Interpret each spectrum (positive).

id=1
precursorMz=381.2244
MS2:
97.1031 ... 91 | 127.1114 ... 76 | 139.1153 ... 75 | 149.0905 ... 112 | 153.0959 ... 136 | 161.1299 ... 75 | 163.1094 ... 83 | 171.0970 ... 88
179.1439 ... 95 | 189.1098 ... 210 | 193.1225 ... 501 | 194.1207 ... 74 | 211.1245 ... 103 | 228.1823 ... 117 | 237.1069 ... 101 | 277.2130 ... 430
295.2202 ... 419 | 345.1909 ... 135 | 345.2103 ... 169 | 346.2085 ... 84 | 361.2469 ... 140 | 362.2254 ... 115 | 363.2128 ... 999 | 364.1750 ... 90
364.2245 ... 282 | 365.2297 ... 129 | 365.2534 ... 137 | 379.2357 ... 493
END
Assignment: Ion formula probably C19H34NaO6+. This ion alone may not settle the call. Elutes at 5.2 min.

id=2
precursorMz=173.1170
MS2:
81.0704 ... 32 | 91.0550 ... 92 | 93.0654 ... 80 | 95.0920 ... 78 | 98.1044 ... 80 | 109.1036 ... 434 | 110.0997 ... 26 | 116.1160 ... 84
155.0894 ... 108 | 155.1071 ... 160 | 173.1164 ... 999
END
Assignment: C9H17O3+; most likely C9H16O3 as [M+H]+. No structure assigned. Elutes at 5.2 min.

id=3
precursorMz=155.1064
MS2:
91.0547 ... 79 [C7H7+] | 93.0691 ... 59 [C7H9+] | 94.0564 ... 38 | 95.0844 ... 127 [C7H11+] | 105.0730 ... 50 | 107.0758 ... 45 | 109.0702 ... 53 | 109.1010 ... 999 [C8H13+]
110.0863 ... 53 | 110.1068 ... 117 | 111.0827 ... 124 | 119.0837 ... 52 | 155.1081 ... 248 [C9H15O2+ (precursor)]
END
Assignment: C9H15O2+; most likely C9H14O2 as [M+H]+. No structure assigned. This scan alone may not settle the call. Confidence 0.92. Elutes at 5.2 min.
Ranked candidates for C9H14O2 [M+H]+: 2-nonen-4-olide, CCCCCC1C=CC(=O)O1, p=39% | 2-butan-2-yl-2,3-dihydropyran-6-one, CCC(C)C1CC=CC(=O)O1, p=5% | 2-butyl-3-methyl-2H-furan-5-one, CCCCC1OC(=O)C=C1C, p=3% | none of these, p=53%

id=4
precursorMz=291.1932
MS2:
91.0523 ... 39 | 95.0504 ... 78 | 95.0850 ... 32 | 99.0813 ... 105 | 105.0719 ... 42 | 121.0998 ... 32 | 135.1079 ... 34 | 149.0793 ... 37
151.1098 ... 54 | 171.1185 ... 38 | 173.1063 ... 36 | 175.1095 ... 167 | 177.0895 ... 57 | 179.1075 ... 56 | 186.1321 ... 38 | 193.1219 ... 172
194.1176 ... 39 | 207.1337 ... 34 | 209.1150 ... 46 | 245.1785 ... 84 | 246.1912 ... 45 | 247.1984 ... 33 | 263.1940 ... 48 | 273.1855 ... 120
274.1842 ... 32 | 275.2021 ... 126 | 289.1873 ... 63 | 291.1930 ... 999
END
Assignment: Ion formula C18H27O3+; adduct and structure open. This scan alone may not settle the call. Elutes at 5.3 min.

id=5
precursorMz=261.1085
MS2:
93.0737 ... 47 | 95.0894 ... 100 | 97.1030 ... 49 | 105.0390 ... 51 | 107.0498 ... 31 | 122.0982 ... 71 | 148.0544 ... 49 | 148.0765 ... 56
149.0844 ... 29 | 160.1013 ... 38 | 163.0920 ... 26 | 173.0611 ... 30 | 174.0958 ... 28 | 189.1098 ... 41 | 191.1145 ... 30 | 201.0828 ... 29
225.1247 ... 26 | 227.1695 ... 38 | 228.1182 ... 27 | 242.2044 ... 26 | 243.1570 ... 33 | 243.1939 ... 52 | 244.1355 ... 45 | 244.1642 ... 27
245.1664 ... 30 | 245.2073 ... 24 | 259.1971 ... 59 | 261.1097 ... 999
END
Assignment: Ion formula probably C13H18NaO4+. This ion alone may not settle the call. Elutes at 5.3 min.

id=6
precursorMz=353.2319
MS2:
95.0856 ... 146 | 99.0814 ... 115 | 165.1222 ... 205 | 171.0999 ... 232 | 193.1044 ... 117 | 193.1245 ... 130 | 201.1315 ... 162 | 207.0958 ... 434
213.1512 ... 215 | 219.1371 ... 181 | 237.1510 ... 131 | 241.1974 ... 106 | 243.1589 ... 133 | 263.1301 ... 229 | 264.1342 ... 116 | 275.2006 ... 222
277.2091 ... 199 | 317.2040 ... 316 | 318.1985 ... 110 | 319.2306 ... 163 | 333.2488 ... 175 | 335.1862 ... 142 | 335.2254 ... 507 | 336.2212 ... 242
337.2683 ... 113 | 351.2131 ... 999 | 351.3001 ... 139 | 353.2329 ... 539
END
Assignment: Ion formula probably C20H33O5+. Some main peaks are unassigned, so the spectrum may be mixed. Elutes at 5.3 min.

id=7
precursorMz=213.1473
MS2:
83.0844 ... 45 [C6H11+] | 91.0571 ... 52 | 93.0666 ... 37 | 95.0890 ... 52 | 97.0646 ... 38 | 99.0793 ... 53 [C6H11O+] | 107.0853 ... 86 [C8H11+] | 111.0804 ... 41 [C7H11O+]
113.0484 ... 34 | 116.1090 ... 107 | 117.0685 ... 39 | 121.1011 ... 33 | 133.1001 ... 45 [C10H13+] | 135.1139 ... 37 | 139.0747 ... 30 | 149.0831 ... 40
149.1320 ... 353 [C11H17+] | 150.0616 ... 42 | 150.1384 ... 55 | 159.0931 ... 78 | 159.1156 ... 125 [C12H15+] | 160.1187 ... 42 | 167.1396 ... 35 | 177.1256 ... 246 [C12H17O+]
195.1023 ... 89 | 195.1382 ... 999 [C12H19O2+] | 196.1417 ... 114 | 213.1493 ... 189 [C12H21O3+ (precursor)]
END
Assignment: C12H21O3+; most likely C12H20O3 as [M+H]+. No structure assigned. Confidence 0.80. Elutes at 5.3 min.
Ranked candidates: Dodecanedioic acid, O=C(O)CCCCCCCCCCC(=O)O as [M+H-H2O]+, p=17% | oxacyclotridecane-2,9-dione, O=C1CCCCCCC(=O)OCCCC1 as [M+H]+, p=5% | none of these, p=78%

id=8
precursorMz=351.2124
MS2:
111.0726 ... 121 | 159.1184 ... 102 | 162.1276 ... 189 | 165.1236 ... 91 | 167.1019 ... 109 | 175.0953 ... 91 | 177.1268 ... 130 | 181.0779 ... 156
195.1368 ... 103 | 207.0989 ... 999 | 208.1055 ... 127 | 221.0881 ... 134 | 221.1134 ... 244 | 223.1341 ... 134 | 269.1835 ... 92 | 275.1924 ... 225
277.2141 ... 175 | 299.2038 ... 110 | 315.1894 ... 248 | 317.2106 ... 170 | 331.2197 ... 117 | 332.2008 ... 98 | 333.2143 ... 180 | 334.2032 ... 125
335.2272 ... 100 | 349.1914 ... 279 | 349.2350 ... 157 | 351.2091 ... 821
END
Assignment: Mass differences fit C2H2O3 to 277.2141. Formula candidates: C15H31N2O7+ (score 0.08, explains 63%). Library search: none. Elutes at 5.4 min.

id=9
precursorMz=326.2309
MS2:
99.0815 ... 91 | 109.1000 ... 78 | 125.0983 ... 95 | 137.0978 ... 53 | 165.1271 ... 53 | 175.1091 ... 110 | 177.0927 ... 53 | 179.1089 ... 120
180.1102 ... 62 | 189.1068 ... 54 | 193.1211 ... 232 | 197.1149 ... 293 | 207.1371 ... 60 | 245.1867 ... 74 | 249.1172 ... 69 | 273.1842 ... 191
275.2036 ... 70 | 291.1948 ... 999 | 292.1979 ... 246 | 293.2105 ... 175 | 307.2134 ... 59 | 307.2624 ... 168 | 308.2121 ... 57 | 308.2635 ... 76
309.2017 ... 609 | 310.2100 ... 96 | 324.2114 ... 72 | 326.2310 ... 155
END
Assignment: Ion formula probably C18H32NO4+. Elutes at 5.4 min.

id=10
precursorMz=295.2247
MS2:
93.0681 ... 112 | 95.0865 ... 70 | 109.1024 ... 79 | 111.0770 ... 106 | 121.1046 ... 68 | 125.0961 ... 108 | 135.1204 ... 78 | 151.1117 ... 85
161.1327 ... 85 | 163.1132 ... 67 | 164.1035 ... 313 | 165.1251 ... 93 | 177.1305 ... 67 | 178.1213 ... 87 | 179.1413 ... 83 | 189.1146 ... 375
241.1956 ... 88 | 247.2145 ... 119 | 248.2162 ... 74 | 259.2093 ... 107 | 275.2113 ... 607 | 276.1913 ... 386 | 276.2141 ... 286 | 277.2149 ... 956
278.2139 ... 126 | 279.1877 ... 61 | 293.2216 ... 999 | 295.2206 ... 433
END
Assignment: Ion formula probably C18H31O3+. Some main peaks are unassigned, so the spectrum may be mixed. Elutes at 5.4 min.

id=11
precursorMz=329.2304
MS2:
93.0688 ... 60 [C7H9+] | 95.0828 ... 156 | 113.0962 ... 81 [C7H13O+] | 123.0785 ... 60 | 125.0975 ... 57 [C8H13O+] | 135.1183 ... 104 [C10H15+] | 139.1110 ... 89 [C9H15O+] | 149.0609 ... 999 [C9H9O2+]
151.1098 ... 125 | 153.1297 ... 224 | 157.1206 ... 83 | 159.1029 ... 115 [C8H15O3+] | 165.1248 ... 62 | 171.1210 ... 77 | 175.1101 ... 58 [C12H15O+] | 179.1080 ... 60 [C11H15O2+]
181.1238 ... 66 [C11H17O2+] | 197.1174 ... 130 [C11H17O3+] | 207.1401 ... 64 | 209.1140 ... 62 | 211.1315 ... 91 [C12H19O3+] | 275.1979 ... 165 [C18H27O2+] | 277.2135 ... 100 | 293.2133 ... 589 [C18H29O3+]
294.2152 ... 95 | 295.2209 ... 75 | 311.2159 ... 455 | 312.2276 ... 115
END
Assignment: Ion formula probably C18H33O5+. Confidence 0.85. Elutes at 5.4 min.

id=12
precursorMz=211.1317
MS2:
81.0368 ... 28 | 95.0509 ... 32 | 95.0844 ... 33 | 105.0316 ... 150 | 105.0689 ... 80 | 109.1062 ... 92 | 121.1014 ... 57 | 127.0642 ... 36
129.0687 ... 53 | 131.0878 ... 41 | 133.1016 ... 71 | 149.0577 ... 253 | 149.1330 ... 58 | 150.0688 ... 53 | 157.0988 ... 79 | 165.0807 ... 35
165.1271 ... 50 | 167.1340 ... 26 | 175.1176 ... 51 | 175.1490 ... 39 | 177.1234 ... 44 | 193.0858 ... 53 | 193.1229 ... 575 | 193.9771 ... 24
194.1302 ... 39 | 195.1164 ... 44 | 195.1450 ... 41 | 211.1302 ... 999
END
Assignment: Mass differences fit H2O to 193.1229. Fragments with one fitting formula: 149.1330 C11H17+. No formula scored well. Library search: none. Elutes at 5.5 min.

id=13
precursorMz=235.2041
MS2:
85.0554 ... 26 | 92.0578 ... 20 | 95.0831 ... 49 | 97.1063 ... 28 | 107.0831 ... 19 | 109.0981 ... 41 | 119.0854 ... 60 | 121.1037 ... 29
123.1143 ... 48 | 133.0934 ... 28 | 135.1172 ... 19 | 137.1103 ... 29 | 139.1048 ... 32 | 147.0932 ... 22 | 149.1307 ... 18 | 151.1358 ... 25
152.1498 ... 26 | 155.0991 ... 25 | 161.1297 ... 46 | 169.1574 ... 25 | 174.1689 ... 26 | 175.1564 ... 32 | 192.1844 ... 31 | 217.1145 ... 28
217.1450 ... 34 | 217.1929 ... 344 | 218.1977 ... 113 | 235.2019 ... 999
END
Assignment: Mass differences fit H2O to 217.1929. Fragments with one fitting formula: 135.1172 C10H15+. No formula scored well. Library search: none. Elutes at 5.5 min.

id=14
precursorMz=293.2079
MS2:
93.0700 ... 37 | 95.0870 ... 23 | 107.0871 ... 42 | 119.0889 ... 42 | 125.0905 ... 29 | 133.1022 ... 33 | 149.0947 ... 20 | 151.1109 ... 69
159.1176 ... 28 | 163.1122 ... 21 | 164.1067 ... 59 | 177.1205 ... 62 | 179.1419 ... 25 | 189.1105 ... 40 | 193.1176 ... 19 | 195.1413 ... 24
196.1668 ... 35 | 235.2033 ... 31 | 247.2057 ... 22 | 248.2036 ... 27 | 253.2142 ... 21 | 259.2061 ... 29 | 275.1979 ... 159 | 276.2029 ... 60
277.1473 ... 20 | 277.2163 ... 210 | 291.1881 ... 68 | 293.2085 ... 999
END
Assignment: Ion formula C18H29O3+; adduct and structure open. This scan alone may not settle the call. Elutes at 5.5 min.

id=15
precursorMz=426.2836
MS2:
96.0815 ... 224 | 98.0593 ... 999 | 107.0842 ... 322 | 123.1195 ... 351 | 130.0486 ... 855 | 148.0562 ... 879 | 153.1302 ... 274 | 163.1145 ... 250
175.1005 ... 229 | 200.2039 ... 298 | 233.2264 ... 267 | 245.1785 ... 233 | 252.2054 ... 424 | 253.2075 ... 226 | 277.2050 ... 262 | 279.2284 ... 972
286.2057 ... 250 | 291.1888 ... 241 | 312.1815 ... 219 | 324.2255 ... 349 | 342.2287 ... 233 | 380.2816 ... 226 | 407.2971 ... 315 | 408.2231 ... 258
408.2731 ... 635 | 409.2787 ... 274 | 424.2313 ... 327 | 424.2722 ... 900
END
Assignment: Ion formula probably C23H40NO6+. Elutes at 5.6 min.

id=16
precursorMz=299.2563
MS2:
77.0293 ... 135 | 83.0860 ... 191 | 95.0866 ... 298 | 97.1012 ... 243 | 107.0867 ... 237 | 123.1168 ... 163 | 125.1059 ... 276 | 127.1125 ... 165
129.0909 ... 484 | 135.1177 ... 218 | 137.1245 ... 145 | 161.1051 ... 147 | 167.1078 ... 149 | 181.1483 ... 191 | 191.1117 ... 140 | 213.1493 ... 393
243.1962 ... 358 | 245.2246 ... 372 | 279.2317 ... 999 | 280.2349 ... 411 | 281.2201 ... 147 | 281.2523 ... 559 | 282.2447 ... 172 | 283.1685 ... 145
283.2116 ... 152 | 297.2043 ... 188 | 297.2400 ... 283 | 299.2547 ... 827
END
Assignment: Ion formula probably C18H35O3+. Elutes at 5.6 min.

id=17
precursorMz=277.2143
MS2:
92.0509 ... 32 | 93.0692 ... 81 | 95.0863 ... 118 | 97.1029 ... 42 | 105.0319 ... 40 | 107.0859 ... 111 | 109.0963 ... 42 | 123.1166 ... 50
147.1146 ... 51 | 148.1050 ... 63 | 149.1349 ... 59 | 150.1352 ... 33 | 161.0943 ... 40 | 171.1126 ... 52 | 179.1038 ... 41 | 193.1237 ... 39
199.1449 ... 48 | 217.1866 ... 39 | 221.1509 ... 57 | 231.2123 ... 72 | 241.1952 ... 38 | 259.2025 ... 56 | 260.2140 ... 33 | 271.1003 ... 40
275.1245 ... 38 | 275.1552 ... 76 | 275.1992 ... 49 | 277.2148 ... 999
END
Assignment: Ion formula probably C18H29O2+. Elutes at 5.6 min.

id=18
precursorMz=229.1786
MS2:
95.0874 ... 73 [C7H11+] | 101.0199 ... 151 | 109.0999 ... 362 [C8H13+] | 110.1044 ... 32 | 119.0780 ... 51 | 130.1242 ... 38 | 155.1081 ... 197 [C9H15O2+] | 156.1041 ... 40
173.0661 ... 61 | 173.1155 ... 999 [C9H17O3+] | 174.1196 ... 113 | 229.1770 ... 182
END
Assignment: Ion formula probably C13H25O3+. This scan alone may not settle the call. Confidence 0.78. Elutes at 5.7 min.

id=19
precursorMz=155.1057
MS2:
81.0293 ... 34 | 91.0571 ... 55 | 93.0720 ... 27 | 95.0852 ... 48 [C7H11+] | 97.0569 ... 23 | 108.9319 ... 28 | 109.1018 ... 571 [C8H13+] | 110.1069 ... 59
111.0827 ... 42 | 113.0610 ... 40 [C6H9O2+] | 114.0891 ... 28 | 119.0860 ... 92 [C9H11+] | 136.0847 ... 58 | 137.0947 ... 62 [C9H13O+] | 155.1052 ... 999 [C9H15O2+ (precursor)]
END
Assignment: C9H15O2+; most likely C9H14O2 as [M+H]+. No structure assigned. This scan alone may not settle the call. Confidence 0.90. Elutes at 5.7 min.
Ranked candidates for C9H14O2 [M+H]+: Octahydrocoumarin, trans-(-)-, O=C1CCC2CCCCC2O1, p=39% | 6-[(Z)-but-2-enyl]oxan-2-one, CC=CCC1CCCC(=O)O1, p=4% | none of these, p=57%

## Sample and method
Organism: Homo sapiens
Acquired on: maXis
Sample metadata: extract: 80% methanol; clinical group: deceased; method: reverse phase C18, positive ESI, maXis II; material: skin swab; treatment: decomposition of donor body outdoors
Project: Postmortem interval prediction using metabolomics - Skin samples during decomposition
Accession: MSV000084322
